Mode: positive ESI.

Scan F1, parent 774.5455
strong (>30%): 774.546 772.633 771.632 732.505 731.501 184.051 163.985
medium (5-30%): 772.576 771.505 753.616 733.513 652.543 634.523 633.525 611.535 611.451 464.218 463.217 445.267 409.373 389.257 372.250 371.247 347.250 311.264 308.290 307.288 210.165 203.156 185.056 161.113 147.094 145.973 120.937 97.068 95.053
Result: Neutral losses: C2H8NO4P to 633.525. Formula: undetermined. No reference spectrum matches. RT = 10.3 min

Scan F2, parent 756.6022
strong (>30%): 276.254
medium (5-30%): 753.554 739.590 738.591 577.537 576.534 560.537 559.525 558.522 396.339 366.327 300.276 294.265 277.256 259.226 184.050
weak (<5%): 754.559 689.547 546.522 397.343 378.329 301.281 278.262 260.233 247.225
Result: Tentative composition C43H82NO9+. A better scan would help confirm this. (p = 0.72). RT = 9.9 min.
Annotated peaks: 259.226 C15H31O3+; 276.254 C15H34NO3+; 396.339 C28H44O+•; 576.534 C37H70NO3+ (loss of C6H12O6)

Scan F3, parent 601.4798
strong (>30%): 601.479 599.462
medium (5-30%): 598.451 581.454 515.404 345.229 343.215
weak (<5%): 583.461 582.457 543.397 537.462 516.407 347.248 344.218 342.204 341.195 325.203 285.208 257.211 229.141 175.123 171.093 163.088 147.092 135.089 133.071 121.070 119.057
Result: Candidate ion formulas, none certain: C33H65N2O7+ 0.15. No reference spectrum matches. RT = 9.6 min

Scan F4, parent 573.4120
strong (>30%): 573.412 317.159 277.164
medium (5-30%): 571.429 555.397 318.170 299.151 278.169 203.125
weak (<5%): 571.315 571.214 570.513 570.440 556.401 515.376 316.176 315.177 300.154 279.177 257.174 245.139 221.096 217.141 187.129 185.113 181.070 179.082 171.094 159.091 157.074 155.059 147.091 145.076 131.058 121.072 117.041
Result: By mass alone: 145.076 C9H9N2+. Formula: undetermined. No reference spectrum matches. RT = 9.7 min

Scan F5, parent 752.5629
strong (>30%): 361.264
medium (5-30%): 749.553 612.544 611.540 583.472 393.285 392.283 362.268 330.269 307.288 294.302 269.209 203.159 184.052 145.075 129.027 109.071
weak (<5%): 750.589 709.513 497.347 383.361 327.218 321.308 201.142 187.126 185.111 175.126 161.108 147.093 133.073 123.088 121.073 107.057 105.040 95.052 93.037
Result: Tentative composition C43H79NO7P+. A better scan would help confirm this. (p = 0.79). RT = 10.3 min.
Annotated peaks: 583.472 C38H63O4+ (loss of C5H16NO3P); 611.540 C41H71O3+ (loss of C2H8NO4P)

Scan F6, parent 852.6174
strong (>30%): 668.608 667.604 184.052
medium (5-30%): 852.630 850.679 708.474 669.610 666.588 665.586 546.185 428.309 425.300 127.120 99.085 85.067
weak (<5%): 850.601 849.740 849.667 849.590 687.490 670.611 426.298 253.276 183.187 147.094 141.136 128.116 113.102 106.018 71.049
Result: Tentative composition C48H87NO9P+. (p = 0.52). RT = 9.7 min.
Annotated peaks: 71.049 C4H7O+; 426.298 C20H45NO6P+; 667.604 C45H79O3+ (loss of C3H8NO6P); 668.608 C45H80O3+•

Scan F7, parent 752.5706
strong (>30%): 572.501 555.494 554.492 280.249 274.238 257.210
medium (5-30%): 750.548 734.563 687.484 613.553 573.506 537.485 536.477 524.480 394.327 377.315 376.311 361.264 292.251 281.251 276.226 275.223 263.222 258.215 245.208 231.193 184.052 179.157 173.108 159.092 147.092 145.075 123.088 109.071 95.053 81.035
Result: By mass alone: 173.108 C11H13N2+. Formula: undetermined. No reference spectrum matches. RT = 9.4 min

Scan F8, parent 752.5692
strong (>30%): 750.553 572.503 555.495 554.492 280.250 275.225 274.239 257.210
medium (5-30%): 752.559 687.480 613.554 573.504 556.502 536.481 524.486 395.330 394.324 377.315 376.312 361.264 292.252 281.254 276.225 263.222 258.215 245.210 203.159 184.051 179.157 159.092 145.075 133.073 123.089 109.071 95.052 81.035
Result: Neutral losses: C6H12O6 to 572.503. Formula: undetermined. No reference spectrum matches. RT = 9.3 min

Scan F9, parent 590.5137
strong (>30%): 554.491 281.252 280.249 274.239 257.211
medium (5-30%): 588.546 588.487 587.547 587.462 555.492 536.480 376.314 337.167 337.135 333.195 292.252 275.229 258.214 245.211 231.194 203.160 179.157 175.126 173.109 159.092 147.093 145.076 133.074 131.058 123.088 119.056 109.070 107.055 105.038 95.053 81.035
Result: Neutral losses: 2 H2O to 554.491, 3 H2O to 536.480. By mass alone: 145.076 C9H9N2+. Formula: undetermined. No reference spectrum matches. RT = 10.0 min

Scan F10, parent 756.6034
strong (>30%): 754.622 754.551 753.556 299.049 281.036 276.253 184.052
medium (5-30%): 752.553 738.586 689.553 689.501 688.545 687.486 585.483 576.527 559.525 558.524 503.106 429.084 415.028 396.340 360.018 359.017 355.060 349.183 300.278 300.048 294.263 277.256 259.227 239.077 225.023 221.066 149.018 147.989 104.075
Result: Tentative composition C43H82NO9+. A better scan would help confirm this. RT = 9.9 min

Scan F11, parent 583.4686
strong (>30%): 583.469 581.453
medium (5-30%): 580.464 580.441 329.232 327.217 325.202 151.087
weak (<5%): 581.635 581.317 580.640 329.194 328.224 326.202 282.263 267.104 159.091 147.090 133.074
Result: Candidate ion formulas, none certain: C33H63N2O6+ 0.54. Under C33H63N2O6+: assigned ions: 329.232 C18H33O5+, 327.217 C18H31O5+, 325.202 C18H29O5+, 151.087 C8H11N2O+. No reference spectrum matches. RT = 10.3 min

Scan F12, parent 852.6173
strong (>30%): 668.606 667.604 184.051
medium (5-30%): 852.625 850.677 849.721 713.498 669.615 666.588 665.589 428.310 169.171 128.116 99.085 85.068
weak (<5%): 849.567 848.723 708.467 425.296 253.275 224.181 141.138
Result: Tentative composition C48H87NO9P+. (p = 0.52). RT = 9.7 min.
Annotated peaks: 665.589 C45H77O3+ (loss of C3H10NO6P); 667.604 C45H79O3+ (loss of C3H8NO6P); 669.615 C45H81O3+ (loss of C3H6NO6P)

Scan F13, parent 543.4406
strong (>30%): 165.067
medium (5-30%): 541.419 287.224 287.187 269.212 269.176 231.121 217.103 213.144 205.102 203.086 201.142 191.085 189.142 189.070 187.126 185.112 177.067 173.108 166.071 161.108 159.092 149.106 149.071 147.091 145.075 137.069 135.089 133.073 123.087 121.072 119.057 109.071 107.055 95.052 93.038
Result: Formula: undetermined. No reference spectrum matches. RT = 10.2 min

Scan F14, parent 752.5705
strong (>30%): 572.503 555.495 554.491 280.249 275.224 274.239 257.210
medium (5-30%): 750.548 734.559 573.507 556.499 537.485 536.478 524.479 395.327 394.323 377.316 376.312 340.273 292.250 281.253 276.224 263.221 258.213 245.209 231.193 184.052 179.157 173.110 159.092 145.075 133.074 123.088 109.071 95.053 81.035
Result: Formula: undetermined. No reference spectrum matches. RT = 9.3 min

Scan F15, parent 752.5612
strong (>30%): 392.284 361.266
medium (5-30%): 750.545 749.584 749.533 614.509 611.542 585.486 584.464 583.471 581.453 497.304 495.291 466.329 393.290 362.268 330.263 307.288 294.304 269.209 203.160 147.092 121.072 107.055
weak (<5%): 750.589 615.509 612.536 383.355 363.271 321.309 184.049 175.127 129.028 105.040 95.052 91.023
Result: Tentatively the lipid PE O-38:5 (C43H78NO7P, [M+H]+). A better scan would help confirm this. (p = 0.53). RT = 10.3 min.
Annotated peaks: 330.263 C18H36NO4+; 466.329 C23H49NO6P+; 497.304 C27H46O6P+; 581.453 C31H66O7P+ (loss of C12H13N); 584.464 C30H67NO7P+ (loss of C13H12); 585.486 C38H65O4+ (loss of C5H14NO3P); 611.542 C41H71O3+ (loss of C2H8NO4P); 612.536 C40H70NO3+ (loss of C3H9O4P); 615.509 C36H72O5P+ (loss of C7H7NO2)

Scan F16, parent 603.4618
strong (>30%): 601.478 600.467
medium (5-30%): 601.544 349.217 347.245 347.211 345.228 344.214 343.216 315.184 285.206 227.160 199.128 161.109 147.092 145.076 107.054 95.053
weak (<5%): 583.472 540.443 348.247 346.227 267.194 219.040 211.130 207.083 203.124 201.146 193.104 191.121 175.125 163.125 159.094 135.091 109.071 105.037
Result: By mass alone: 145.076 C9H9N2+. Formula: undetermined. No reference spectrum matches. RT = 10.2 min

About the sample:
Species: Sarcophyton glaucum
Mass spectrometer: maXis
Sample metadata: extract: dichloromethane-methanol (1:1); genotype: clade F; latitude and longitude as deposited: 7.27 N, 134.53 E; method: C18 reverse phase, ESI positive, maXis; material: soft coral tissue, dried
Project: Sarcophyton coral samples from Palau
MassIVE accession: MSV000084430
